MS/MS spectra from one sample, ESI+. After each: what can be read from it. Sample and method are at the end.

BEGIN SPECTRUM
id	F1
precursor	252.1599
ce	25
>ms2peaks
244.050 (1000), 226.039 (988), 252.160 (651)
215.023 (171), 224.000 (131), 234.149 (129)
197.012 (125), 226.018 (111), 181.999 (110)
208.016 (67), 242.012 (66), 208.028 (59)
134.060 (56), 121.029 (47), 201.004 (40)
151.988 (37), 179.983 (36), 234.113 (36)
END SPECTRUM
The ion is C14H22NO3+. A better scan would help confirm this. Much of the strong signal is not assigned to this ion.

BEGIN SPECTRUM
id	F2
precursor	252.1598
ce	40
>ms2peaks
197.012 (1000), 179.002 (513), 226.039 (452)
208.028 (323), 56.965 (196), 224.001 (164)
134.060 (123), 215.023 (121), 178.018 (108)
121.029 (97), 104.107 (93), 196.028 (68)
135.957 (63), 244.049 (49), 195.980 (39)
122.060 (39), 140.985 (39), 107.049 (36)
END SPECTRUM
The ion is C14H22NO3+. A better scan would help confirm this. Much of the strong signal is not assigned to this ion.

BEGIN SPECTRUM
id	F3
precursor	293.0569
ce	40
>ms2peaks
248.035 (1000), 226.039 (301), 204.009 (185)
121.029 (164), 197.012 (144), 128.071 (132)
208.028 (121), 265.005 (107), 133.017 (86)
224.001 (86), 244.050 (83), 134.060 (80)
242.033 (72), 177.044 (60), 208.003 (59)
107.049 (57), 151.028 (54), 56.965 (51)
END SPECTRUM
Likely calcium adduct ion: CaC13H14N2O2Na+. Confidence 0.58.

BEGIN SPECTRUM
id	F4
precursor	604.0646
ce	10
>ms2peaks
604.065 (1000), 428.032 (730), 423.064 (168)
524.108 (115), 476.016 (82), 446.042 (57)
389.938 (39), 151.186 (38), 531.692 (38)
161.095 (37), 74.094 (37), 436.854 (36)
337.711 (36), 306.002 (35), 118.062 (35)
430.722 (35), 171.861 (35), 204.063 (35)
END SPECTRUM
Neutral losses: SO3 to 524.108, C6H8O6 to 428.032.

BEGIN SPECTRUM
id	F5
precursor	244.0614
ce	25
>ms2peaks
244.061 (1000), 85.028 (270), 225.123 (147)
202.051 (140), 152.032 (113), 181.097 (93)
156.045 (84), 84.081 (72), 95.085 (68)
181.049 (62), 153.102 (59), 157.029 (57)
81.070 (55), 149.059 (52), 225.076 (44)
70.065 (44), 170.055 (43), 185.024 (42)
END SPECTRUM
Neutral losses: C2H2O to 202.051. Fragments with one fitting formula: 85.028 C4H5O2+.

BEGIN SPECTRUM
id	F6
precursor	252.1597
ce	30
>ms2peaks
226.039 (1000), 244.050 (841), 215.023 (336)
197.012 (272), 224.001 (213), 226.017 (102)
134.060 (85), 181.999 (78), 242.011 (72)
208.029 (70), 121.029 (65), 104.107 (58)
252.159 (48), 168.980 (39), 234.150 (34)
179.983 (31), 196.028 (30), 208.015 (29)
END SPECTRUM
The ion is C14H22NO3+. A better scan would help confirm this. Much of the strong signal is not assigned to this ion.

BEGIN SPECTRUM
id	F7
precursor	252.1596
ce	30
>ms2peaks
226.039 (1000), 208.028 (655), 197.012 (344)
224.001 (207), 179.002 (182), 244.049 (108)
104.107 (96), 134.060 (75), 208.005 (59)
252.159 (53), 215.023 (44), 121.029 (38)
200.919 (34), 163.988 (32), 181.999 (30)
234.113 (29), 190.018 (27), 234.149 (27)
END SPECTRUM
The ion is C14H22NO3+. A better scan would help confirm this. Much of the strong signal is not assigned to this ion.

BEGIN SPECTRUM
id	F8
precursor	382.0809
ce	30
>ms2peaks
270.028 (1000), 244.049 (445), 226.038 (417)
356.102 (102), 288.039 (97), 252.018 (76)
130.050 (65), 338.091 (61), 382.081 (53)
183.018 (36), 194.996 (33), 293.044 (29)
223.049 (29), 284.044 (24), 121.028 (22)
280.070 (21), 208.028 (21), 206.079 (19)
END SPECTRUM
Tentative formulas, best first: C13H20NO10S+ 0.52. If C13H20NO10S+: assigned ions: 338.091 C12H20NO8S+, 288.039 C7H14NO9S+, 270.028 C7H12NO8S+, 252.018 C7H10NO7S+, 244.049 C6H14NO7S+, 226.038 C6H12NO6S+, 130.050 C5H8NO3+.

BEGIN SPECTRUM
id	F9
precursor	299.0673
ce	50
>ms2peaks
110.071 (1000), 56.965 (722), 186.991 (233)
83.060 (227) [C4H7N2+], 85.028 (215) [C4H5O2+], 95.060 (209) [C5H7N2+]
55.054 (207) [C4H7+], 70.065 (153) [C4H8N+], 136.062 (150) [C4H10NO4+]
93.045 (147) [C5H5N2+], 140.986 (136) [C2H5O5S+], 158.996 (134)
86.060 (134) [C4H8NO+], 84.080 (117) [C5H10N+], 67.054 (115) [C5H7+]
84.044 (113) [C4H6NO+], 81.070 (112) [C6H9+], 136.037 (94) [C5H7NNaO2+]
END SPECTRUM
Ion C10H16N2NaO5S+, likely [M+Na]+ of C10H16N2O5S; structure open. Class: Carboxylic acids and derivatives. This ion alone may not settle the call. Confidence 0.77.

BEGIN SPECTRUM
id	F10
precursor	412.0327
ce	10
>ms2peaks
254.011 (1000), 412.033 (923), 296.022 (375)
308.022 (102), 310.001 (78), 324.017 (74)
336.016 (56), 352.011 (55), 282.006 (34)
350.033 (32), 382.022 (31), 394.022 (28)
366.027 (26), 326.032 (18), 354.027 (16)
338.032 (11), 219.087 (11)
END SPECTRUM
Reads as metal adduct ion. Confidence 0.57.

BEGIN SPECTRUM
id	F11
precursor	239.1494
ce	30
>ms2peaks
89.060 (1000) [C4H9O2+], 133.086 (113) [C6H13O3+], 84.081 (96)
193.069 (83), 168.980 (52), 140.985 (36)
130.087 (26), 70.065 (25), 134.097 (24)
183.044 (20), 121.029 (19), 87.044 (17)
211.039 (15), 134.060 (14), 147.100 (13)
155.049 (12), 186.990 (12), 147.056 (11)
END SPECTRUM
[M+H]+ of C10H22O6; best candidate, uncertain: pentaethylene glycol, OCCOCCOCCOCCOCCO. Confidence 0.57.
Ranked candidates for C10H22O6 [M+H]+: pentaethylene glycol, OCCOCCOCCOCCOCCO (0.57) | not listed (0.43)

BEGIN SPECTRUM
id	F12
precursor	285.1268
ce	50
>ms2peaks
100.076 (1000) [C5H10NO+], 121.029 (73) [C7H5O2+], 172.952 (70)
72.045 (50) [C3H6NO+], 56.965 (44), 169.032 (40)
84.081 (40), 58.065 (39), 154.941 (24)
141.037 (22), 81.070 (18), 79.054 (17)
109.064 (17), 252.910 (15), 57.070 (14)
70.065 (13), 109.076 (12), 95.049 (12)
END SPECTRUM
Ion C13H21N2O3S+, likely [M+H]+ of C13H20N2O3S; structure open. Confidence 0.79.

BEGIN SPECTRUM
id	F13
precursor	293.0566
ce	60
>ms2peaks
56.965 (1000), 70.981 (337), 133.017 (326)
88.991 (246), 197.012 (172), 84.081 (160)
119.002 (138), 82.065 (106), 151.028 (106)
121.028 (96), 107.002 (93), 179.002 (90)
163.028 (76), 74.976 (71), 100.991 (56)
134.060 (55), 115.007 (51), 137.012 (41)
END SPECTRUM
Likely calcium adduct ion: CaC12H15NO5+. Confidence 0.61.

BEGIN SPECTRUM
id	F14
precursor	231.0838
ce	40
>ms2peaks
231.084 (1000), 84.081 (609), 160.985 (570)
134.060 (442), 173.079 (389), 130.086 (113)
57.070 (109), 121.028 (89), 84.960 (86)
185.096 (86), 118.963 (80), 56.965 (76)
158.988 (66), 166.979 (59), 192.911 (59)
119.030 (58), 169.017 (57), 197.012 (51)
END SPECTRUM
Fragments with one fitting formula: 84.081 C5H10N+, 57.070 C4H9+. Possible markers: 84.081 (lysine or pipecolate immonium).

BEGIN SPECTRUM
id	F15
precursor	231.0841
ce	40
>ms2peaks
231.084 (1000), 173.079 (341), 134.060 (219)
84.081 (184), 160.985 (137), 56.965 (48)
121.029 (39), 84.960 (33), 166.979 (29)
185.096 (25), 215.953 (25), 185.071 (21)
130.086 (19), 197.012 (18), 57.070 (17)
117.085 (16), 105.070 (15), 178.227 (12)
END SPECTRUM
Fragments with one fitting formula: 84.081 C5H10N+, 57.070 C4H9+. Possible markers: 84.081 (lysine or pipecolate immonium).

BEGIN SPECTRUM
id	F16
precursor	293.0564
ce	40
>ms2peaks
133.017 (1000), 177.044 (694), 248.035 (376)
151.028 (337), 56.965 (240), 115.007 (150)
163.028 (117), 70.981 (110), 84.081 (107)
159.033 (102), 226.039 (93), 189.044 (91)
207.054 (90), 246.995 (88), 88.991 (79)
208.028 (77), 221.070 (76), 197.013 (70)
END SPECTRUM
Likely calcium adduct ion: CaC13H14N2O2Na+. Confidence 0.66.

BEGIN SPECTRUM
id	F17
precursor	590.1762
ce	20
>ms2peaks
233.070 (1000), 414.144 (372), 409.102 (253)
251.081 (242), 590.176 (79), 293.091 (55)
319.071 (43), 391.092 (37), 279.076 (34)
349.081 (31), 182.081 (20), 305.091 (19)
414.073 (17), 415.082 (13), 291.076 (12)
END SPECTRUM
Tentative formulas, best first: C26H34NNaO11P+ 0.10. Neutral losses: C6H8O6 to 414.144.

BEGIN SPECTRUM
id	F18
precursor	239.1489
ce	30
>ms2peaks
89.060 (1000) [C4H9O2+], 196.977 (321), 210.993 (208)
109.065 (171) [C7H9O+], 133.086 (101) [C6H13O3+], 70.065 (86)
91.054 (84) [C7H7+], 93.070 (73) [C7H9+], 81.070 (71) [C6H9+]
84.081 (67), 197.961 (60), 194.985 (59)
139.057 (57), 214.987 (55), 110.993 (50) [CH3O6+]
67.054 (49) [C5H7+], 200.919 (44), 83.049 (43) [C5H7O+]
END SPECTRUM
Ion C10H23O6+, likely [M+H]+ of C10H22O6; structure open. A better scan would help confirm this. Confidence 0.90.
Ranked candidates for C10H22O6 [M+H]+: pentaethylene glycol, OCCOCCOCCOCCOCCO (0.39) | not listed (0.61)

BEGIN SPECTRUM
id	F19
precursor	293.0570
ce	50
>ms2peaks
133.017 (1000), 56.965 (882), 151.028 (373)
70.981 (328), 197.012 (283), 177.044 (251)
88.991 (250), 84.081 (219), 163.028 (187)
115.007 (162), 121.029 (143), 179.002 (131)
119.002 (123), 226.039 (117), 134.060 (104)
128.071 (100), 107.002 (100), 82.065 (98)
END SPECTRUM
Likely calcium adduct ion: CaC12H15NO5+. Confidence 0.61.

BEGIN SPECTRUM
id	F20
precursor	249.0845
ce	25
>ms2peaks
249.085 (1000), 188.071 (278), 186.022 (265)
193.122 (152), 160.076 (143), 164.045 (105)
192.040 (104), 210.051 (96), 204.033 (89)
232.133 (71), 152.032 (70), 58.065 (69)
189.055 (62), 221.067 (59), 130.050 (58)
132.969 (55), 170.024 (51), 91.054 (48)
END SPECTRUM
Fragments with one fitting formula: 130.050 C5H8NO3+, 91.054 C7H7+, 58.065 C3H8N+. Possible markers: 91.054 (benzyl or tropylium).

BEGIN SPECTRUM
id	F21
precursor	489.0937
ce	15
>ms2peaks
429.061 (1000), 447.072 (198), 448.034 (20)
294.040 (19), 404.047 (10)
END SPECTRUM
Tentative formulas, best first: C25H17N2O9+ 0.21.

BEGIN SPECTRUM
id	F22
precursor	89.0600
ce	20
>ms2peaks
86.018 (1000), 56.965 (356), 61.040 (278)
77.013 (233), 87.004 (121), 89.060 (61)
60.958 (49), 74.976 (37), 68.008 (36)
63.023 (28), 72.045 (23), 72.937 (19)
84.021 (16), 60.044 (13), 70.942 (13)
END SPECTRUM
The ion is C4H9O2+. May be an in-source fragment. Much of the strong signal is not assigned to this ion.

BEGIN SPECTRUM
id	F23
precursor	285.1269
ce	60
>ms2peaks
100.076 (1000) [C5H10NO+], 56.965 (159), 172.952 (126)
58.065 (120) [C3H8N+], 121.029 (94) [C7H5O2+], 79.054 (74) [C6H7+]
84.081 (59) [C5H10N+], 72.044 (57) [C3H6NO+], 154.941 (57)
81.070 (56) [C6H9+], 116.966 (50), 169.032 (45) [C8H9O2S+]
91.054 (42) [C7H7+], 141.037 (30), 65.039 (29)
109.065 (28), 105.070 (28), 95.049 (26)
END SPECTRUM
Ion C13H21N2O3S+, likely [M+H]+ of C13H20N2O3S; structure open. Confidence 0.77.

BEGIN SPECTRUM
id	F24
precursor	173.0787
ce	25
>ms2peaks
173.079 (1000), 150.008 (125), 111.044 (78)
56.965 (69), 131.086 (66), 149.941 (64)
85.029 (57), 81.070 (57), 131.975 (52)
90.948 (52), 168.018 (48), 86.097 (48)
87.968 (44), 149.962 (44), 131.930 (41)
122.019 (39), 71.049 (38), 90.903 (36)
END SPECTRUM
Unassigned.

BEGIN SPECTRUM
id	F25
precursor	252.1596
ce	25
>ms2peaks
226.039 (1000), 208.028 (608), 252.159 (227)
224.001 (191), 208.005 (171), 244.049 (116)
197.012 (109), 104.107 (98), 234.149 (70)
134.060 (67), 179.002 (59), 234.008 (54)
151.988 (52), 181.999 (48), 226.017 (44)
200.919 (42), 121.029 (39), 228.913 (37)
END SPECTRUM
The ion is C14H22NO3+. A better scan would help confirm this. Much of the strong signal is not assigned to this ion.

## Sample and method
Species named by the depositors: Homo sapiens
Data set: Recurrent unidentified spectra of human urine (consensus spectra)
